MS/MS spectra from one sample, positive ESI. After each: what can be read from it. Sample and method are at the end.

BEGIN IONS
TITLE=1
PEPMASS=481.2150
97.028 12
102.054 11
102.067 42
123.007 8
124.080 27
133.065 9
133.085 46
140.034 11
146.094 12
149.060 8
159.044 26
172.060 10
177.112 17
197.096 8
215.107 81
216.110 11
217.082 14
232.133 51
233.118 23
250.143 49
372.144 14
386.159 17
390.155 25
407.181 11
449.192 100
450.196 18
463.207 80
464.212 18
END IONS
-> Candidate ion formulas, none certain: C23H33N2O9+ (score 0.30, explains 95%). Precursor loses H2O to 463.207, CH4O to 449.192, C3H9NO2 to 390.155. Small ions: 102.054 C4H8NO2+. RT = 7.1 min

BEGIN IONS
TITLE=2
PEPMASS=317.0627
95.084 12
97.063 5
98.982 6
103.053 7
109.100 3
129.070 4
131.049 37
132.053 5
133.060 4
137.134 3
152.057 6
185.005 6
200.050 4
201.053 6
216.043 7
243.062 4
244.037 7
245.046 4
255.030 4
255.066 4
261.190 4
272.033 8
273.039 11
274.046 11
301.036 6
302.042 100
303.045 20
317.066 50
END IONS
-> Likely iron adduct ion: FeC12H21O6+. RT = 7.3 min

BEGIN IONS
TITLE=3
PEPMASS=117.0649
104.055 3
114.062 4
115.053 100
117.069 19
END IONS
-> Tentative composition C4H9N2O2+. Much of the strong signal is not assigned to this ion. RT = 7.4 min

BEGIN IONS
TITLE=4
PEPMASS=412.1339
117.071 1 C9H9+
123.006 2
157.062 1
159.047 1
215.106 1 C14H15O2+
216.107 1
225.090 1 C15H13O2+
232.134 1 C14H18NO2+
251.149 1
272.127 10
273.129 2
328.114 2
329.121 1
344.080 2
360.054 1
362.093 1
375.115 1
384.143 1 C19H23NNaO6+ loss of CO
394.125 3 C20H21NNaO6+ loss of H2O
395.132 1
409.128 1
412.137 100 C20H23NNaO7+ precursor
END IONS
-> Tentatively AI-77-F, CC(C)CC(NC(=O)C(O)C1C=CC(=O)O1)C1Cc2cccc(O)c2C(=O)O1 (C20H23NO7, [M+Na]+). Class: Benzopyrans. RT = 7.5 min.
Chance of each structure for C20H23NO7 [M+Na]+: 61% AI-77-F, CC(C)CC(NC(=O)C(O)C1C=CC(=O)O1)C1Cc2cccc(O)c2C(=O)O1 | 3% CC(CO)CC(NC(=O)C(O)C1C=CC(=O)O1)C1Cc2ccccc2C(=O)O1 (in silico) | 36% none of these

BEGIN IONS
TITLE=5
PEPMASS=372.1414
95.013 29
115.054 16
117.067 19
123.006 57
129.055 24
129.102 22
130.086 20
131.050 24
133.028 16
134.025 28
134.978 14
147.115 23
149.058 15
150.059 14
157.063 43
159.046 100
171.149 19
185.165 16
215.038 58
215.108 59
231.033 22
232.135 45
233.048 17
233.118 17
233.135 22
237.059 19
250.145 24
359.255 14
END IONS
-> The ion is C20H22NO6+. This ion alone may not settle the call. RT = 7.5 min

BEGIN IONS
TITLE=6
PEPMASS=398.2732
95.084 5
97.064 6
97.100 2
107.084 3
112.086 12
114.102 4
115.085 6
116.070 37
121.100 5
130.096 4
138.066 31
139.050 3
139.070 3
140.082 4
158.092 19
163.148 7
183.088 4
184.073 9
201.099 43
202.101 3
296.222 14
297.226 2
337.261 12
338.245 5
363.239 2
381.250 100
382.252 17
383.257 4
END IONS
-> Candidate ion formulas, none certain: C19H36N5O4+ (score 0.56, explains 97%). Top candidate: [M+H]+ of C19H35N5O4. Under C19H36N5O4+: main product ions: 381.250 C19H33N4O4+, 338.245 C18H32N3O3+, 337.261 C18H33N4O2+, 296.222 C17H30NO3+, 163.148 C12H19+, 158.092 C6H12N3O2+, 138.066 C6H8N3O+, 121.100 C9H13+, 116.070 C5H10NO2+, 115.085 C5H11N2O+, 114.102 C5H12N3+, 112.086 C5H10N3+, 97.064 C6H9O+, 95.084 C7H11+. Precursor loses NH3 to 381.250. RT = 7.5 min

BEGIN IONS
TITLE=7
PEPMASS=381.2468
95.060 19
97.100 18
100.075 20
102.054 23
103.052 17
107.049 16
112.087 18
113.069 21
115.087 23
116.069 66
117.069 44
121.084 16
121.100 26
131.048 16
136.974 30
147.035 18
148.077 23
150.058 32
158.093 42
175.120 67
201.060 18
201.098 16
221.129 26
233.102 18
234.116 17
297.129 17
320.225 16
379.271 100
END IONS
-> Small ions: 121.084 C5H13O3+, 116.069 C5H10NO2+, 115.087 C5H11N2O+, 102.054 C4H8NO2+, 97.100 C7H13+. RT = 7.5 min

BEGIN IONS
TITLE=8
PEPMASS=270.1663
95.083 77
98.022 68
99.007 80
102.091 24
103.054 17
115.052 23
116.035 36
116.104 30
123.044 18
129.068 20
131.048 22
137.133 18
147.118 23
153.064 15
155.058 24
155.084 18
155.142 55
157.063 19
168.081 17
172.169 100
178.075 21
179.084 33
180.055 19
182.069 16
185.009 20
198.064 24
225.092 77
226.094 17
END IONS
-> Small ions: 137.133 C10H17+. RT = 7.6 min

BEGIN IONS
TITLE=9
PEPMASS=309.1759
103.051 7
110.096 7 C7H12N+
115.052 8
117.069 36 C9H9+
126.970 7
136.970 8
137.051 12
138.014 10 C4H5NNaO3+
141.076 10
150.061 9
155.043 100
155.074 7
156.045 14
158.929 7
179.990 7
185.006 16
196.171 10 C12H22NO+
198.100 8
205.086 6
208.072 8
223.088 10
231.011 9
260.127 6
268.995 6
277.230 7
292.155 11
305.122 7
309.178 19 C14H26N2NaO4+ precursor
END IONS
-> Tentative composition C14H26N2NaO4+. This ion alone may not settle the call. RT = 7.6 min

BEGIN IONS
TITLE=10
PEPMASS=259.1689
95.085 87 C7H11+
96.088 9
97.064 30 C6H9O+
97.100 100 C7H13+
105.035 12
107.049 8 C7H7O+
107.085 29 C8H11+
109.099 39 C8H13+
111.080 16 C7H11O+
111.116 17 C8H15+
115.052 14 C9H7+
117.069 20 C9H9+
120.002 8
121.097 29
125.094 17 C8H13O+
129.068 22 C10H9+
130.066 9
133.102 9 C10H13+
134.955 10
135.116 21 C10H15+
155.048 13
157.064 25 C11H9O+
165.071 10
192.091 12
213.089 8
231.180 42
233.173 9
257.089 9
END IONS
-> Tentative composition C17H23O2+. This scan alone may not settle the call. RT = 7.6 min.
Chance of each structure for C17H22O2 [M+H]+: 21% 3,7-dimethylocta-1,6-dien-3-yl benzoate, C=CC(C)(CCC=C(C)C)OC(=O)c1ccccc1 | 79% none of these

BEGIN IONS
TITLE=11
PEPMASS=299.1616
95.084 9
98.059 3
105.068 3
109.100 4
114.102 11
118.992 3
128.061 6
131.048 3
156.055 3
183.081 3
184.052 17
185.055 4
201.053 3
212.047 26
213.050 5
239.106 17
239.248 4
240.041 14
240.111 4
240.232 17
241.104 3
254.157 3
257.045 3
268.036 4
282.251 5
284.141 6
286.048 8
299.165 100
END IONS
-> Tentative composition C19H23O3+. This scan alone may not settle the call. RT = 7.6 min

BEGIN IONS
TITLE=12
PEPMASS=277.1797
95.084 98 C7H11+
97.063 27 C6H9O+
97.100 86 C7H13+
98.103 9
99.079 12 C6H11O+
105.068 9 C8H9+
107.084 22 C8H11+
109.100 34 C8H13+
111.080 9 C7H11O+
111.116 39 C8H15+
119.084 7 C9H11+
121.100 27 C9H13+
122.101 7
123.080 7 C8H11O+
133.100 11 C10H13+
135.116 18 C10H15+
151.146 6 C11H19+
175.147 11 C13H19+
177.165 15
191.086 12
192.093 36
201.049 7
220.089 19
231.177 44 C13H27OS+ loss of CH2O2
232.181 9
241.163 6 C14H25OS+ loss of 2 H2O
259.173 100 C14H27O2S+ loss of H2O
260.175 13
END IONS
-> Tentative composition C14H29O3S+. This scan alone may not settle the call. RT = 7.7 min

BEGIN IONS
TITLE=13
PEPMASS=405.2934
95.085 40 C7H11+
100.036 13
104.034 46 C3H6NO3+
105.038 14
107.085 17 C8H11+
111.117 16 C8H15+
121.100 14 C9H13+
131.046 10
134.980 12
135.115 13 C10H15+
137.133 21 C10H17+
152.947 25
207.118 11 C16H15+
262.253 41 C18H32N+
278.243 18
280.263 74 C18H34NO+
296.259 23 C18H34NO2+
297.261 20
306.244 11 C19H32NO2+ loss of CH9NO4
308.259 40 C19H34NO2+ loss of CH7NO4
315.085 20
319.149 12
324.249 11 C19H34NO3+ loss of CH7NO3
326.269 100 C19H36NO3+ loss of CH5NO3
327.272 21
342.266 24
344.278 11 C19H38NO4+ loss of CH3NO2
387.286 25 C20H39N2O5+ loss of H2O
END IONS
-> Likely formula C20H40N2O6 ([M+H]+, ion C20H41N2O6+). This scan alone may not settle the call. RT = 7.7 min

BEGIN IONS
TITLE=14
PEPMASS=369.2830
97.076 19 C5H9N2+
105.032 15
107.083 17 C3H11N2O2+
126.100 30 C6H12N3+
127.019 16
127.084 16 C6H11N2O+
130.085 63 C6H12NO2+
134.977 13
137.130 13 C10H17+
142.085 16 C7H12NO2+
144.113 49 C6H14N3O+
149.944 21
167.088 16
171.113 23 C8H15N2O2+
172.110 44 C12H14N+
181.013 20
189.135 34
198.042 15
199.143 13 C10H19N2O2+
200.010 18
213.160 17
215.112 15 C8H15N4O3+
271.062 13
281.100 15
343.089 15
353.262 14
367.134 29
369.284 100 C19H37N4O3+ precursor
END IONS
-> Likely formula C19H36N4O3 ([M+H]+, ion C19H37N4O3+). This scan alone may not settle the call. RT = 7.7 min

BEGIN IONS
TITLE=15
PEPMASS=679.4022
102.066 40
117.090 13 C6H13O2+
124.080 72
131.070 13 C6H11O3+
133.085 100 C6H13O3+
144.077 27
146.094 35
155.098 33
166.090 19
168.107 29
177.112 68 C8H17O4+
188.103 17
190.121 15
199.125 17
207.787 7
210.116 15
212.134 9
221.117 6 C13H17O3+
221.139 37 C10H21O5+
232.129 13
243.151 19
254.142 8
265.165 16 C12H25O6+
276.154 5
351.083 34
352.087 5
353.206 39 C23H29O3+
429.186 13
END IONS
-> Tentatively HO-PEG15-OH, OCCOCCOCCOCCOCCOCCOCCOCCOCCOCCOCCOCCOCCOCCOCCO (C30H62O16, [M+H]+). Class: Organooxygen compounds. RT = 7.7 min.
Chance of each structure for C30H62O16 [M+H]+: 60% HO-PEG15-OH, OCCOCCOCCOCCOCCOCCOCCOCCOCCOCCOCCOCCOCCOCCOCCO | 40% none of these

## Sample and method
Sample origin: Photorhabdus or Xenorhabdus
Mass spectrometer: impact
Preparation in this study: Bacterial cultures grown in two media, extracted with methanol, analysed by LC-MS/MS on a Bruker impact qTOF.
Method: Bruker impact qTOF LC-MS/MS
Material: bacterial culture extract
Extract: methanol
Project: PhotoXeno Thai screen
Keywords: Thailand, Bacteria, Xenorhabdus, Photorhabdus
